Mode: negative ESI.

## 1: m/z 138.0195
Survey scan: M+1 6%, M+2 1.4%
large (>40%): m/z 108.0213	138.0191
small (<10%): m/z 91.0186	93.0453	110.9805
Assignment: Ion C6H4NO3-, likely [M-H]- of C6H5NO3; structure open. Elutes at 1.9 min. CE 35.

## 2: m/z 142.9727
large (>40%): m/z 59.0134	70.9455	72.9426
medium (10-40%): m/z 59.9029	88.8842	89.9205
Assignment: Likely inorganic or metal-containing ion. This scan alone may not settle the call. Confidence 0.78. The spectrum may be mixed. Elutes at 1.9 min. CE 35.

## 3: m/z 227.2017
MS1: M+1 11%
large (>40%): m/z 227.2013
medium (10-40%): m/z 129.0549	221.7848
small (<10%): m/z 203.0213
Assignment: Ion formula probably C14H27O2-. Elutes at 2.0 min. CE 35.

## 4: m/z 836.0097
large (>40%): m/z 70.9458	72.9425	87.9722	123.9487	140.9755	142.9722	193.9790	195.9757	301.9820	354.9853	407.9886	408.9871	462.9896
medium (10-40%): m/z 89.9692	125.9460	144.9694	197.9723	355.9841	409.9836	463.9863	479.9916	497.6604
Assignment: Likely multiply charged ion. Another ion of the same compound would help confirm this. Confidence 0.90. The spectrum may be mixed. Elutes at 2.0 min. CE 35.

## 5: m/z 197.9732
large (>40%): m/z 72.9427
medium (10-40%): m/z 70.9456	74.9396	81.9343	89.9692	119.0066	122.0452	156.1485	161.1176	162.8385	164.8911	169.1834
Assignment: Likely inorganic or metal-containing ion. Confidence 0.80. Elutes at 2.0 min. CE 35.

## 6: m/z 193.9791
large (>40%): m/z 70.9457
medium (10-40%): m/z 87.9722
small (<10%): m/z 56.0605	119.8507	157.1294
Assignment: Likely inorganic or metal-containing ion. Confidence 0.65. Elutes at 1.9 min. CE 35.

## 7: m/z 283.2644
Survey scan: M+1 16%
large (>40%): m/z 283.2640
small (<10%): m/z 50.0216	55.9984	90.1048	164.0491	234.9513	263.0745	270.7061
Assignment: Ion formula probably C18H35O2-. Elutes at 2.0 min. CE 35.

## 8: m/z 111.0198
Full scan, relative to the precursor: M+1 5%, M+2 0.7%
large (>40%): m/z 111.0196 [C4H3N2O2- precursor]
small (<10%): m/z 67.0296 [C3H3N2- (CO2 lost)]	68.0137 [C3H2NO- (HNCO lost)]	82.9568	100.0022
Assignment: Ion C4H3N2O2-, likely [M-H]- of C4H4N2O2; structure open. Confidence 0.73. Elutes at 1.9 min. CE 35.
Ranked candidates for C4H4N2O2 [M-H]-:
  Uracil, O=c1cc[nH]c(=O)[nH]1 (0.32)
  6H-1,2,6-oxadiazepin-7-one, O=C1NC=CC=NO1 (0.04)
  4-hydroxy-1H-pyrimidin-6-one, O=c1cc(O)nc[nH]1 (0.04)
  other (0.60)

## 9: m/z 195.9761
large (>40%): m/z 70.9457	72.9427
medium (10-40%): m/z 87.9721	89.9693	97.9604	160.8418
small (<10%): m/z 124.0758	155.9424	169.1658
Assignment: Likely inorganic or metal-containing ion. Confidence 0.80. Elutes at 1.9 min. CE 35.

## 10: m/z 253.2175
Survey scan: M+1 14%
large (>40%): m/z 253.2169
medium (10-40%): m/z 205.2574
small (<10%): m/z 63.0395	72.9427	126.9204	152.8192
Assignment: Ion formula probably C16H29O2-. Elutes at 2.0 min. CE 35.

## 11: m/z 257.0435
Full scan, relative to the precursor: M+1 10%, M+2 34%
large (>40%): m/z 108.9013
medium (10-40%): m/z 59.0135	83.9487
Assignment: Likely inorganic or metal-containing ion. This scan alone may not settle the call. Confidence 0.78. Elutes at 1.9 min. CE 35.

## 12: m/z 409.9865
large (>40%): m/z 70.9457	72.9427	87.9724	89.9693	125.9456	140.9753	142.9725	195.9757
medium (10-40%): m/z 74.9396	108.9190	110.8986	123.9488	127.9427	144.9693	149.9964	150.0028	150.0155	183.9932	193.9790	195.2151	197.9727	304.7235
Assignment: Likely inorganic or metal-containing ion. Confidence 0.80. The spectrum may be mixed. Elutes at 2.0 min. CE 35.

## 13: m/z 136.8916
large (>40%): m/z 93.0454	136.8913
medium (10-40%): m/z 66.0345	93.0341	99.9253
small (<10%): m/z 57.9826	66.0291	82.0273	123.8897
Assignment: Unassigned. Elutes at 2.0 min. CE 35.

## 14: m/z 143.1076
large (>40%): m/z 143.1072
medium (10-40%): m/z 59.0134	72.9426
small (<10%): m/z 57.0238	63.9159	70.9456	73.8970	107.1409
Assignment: Ion formula probably C8H15O2-. The spectrum may be mixed. Elutes at 2.0 min. CE 35.

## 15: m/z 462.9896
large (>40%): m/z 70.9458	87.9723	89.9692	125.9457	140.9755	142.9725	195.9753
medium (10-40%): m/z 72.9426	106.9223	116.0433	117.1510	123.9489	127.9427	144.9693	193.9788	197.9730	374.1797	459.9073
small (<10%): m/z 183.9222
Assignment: Likely inorganic or metal-containing ion. Confidence 0.80. Elutes at 2.0 min. CE 35.

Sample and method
Sample origin: Vibrio cholerae
Mass spectrometer: Thermo Fusion Orbitrap
Study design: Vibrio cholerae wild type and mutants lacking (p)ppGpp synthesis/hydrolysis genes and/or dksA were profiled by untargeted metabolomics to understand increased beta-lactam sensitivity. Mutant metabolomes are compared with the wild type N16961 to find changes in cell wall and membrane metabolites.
Material: bacterial cells
Strain: N16961 background
Method: hilic neg
Sample: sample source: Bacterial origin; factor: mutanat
Dataset: (p)ppGpp and DksA play crucial role in reducing the efficacy of -lactam antibiotics by modulating bacterial membrane permeability
Accession: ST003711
